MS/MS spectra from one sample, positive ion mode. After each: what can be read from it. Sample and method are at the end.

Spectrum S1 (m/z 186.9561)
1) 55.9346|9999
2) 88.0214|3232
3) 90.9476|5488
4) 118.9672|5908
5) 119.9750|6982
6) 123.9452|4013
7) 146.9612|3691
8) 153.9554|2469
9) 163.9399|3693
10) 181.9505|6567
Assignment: Reads as inorganic or metal-containing ion. Estimated probability 0.80. Observed at 2.2 min.

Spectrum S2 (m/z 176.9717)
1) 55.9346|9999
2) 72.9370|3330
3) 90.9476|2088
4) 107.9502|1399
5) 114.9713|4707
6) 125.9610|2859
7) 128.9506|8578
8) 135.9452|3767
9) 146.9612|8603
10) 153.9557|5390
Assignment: Reads as inorganic or metal-containing ion. Estimated probability 0.80. Observed at 2.2 min.

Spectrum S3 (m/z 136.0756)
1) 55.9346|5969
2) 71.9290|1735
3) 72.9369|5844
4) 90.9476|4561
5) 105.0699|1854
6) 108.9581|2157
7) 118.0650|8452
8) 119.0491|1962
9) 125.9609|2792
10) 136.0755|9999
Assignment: Composition C8H10NO+; not identified further. Observed at 2.2 min.

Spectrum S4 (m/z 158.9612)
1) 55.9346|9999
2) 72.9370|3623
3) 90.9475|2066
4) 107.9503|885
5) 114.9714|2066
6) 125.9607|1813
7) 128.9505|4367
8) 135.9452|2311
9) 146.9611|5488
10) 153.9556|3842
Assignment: Reads as inorganic or metal-containing ion. Estimated probability 0.80. Observed at 2.2 min.

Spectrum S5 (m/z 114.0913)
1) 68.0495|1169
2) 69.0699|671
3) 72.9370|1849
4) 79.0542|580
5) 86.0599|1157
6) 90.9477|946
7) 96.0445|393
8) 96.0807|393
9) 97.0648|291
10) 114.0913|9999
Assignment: Ion C6H12NO+, likely [M+H]+ of C6H11NO; structure open. Estimated probability 0.73. Observed at 2.2 min.
Annotated peaks: 68.0495 C4H6N+ (C2H6O lost); 69.0699 C5H9+ (CH3NO lost); 79.0542 C6H7+ (H2O + NH3 lost); 86.0599 C4H8NO+ (C2H4 lost); 96.0807 C6H10N+ (H2O lost); 97.0648 C6H9O+ (NH3 lost); 114.0913 C6H12NO+ (precursor)
Structure candidates for C6H11NO [M+H]+, most likely first: Caprolactam, OC1=NCCCCC1 0.42; cyclopentanecarboxamide, NC(=O)C1CCCC1 0.03; 2-hydroxyhexanenitrile, CCCCC(O)C#N 0.03; not listed 0.52

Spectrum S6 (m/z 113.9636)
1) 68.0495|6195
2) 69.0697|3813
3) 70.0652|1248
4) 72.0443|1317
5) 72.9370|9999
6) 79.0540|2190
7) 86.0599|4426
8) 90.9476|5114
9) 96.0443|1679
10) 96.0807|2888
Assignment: Likely iron adduct ion: FeC2H4NO+. Estimated probability 0.97. Observed at 2.2 min.

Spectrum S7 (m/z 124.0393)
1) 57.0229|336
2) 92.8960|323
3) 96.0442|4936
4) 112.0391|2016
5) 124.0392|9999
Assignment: Ion formula probably C6H6NO2+. Estimated probability 0.68. Observed at 2.2 min.
Annotated peaks: 96.0442 C5H6NO+ (CO lost); 124.0392 C6H6NO2+ (precursor)

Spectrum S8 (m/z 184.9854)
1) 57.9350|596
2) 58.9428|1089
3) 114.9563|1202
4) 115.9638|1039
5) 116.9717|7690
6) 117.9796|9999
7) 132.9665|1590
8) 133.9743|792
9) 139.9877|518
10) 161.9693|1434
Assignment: Reads as inorganic or metal-containing ion. Estimated probability 0.80. Observed at 2.2 min.

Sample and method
Source: Mus musculus
Acquired on: Q Exactive
This injection: genotype: wild type; extract: 70% methanol; material: gallbladder
Dataset: BAAT knockout mouse metabolome
